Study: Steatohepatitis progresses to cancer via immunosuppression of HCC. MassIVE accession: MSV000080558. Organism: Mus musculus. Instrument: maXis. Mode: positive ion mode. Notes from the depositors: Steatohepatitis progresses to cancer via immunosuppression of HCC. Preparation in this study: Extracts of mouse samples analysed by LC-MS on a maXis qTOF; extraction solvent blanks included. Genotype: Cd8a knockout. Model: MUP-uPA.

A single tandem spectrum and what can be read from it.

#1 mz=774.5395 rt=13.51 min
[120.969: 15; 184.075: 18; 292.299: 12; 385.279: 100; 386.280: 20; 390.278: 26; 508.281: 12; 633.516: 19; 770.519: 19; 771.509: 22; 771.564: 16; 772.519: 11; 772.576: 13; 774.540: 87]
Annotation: Best ion formula, uncertain: C45H77NO7P+. (p = 0.75).
Peak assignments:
- m/z 120.969 C2H2O4P+
- m/z 292.299 C20H38N+
- m/z 508.281 C27H43NO6P+
- m/z 774.540 C45H77NO7P+ precursor
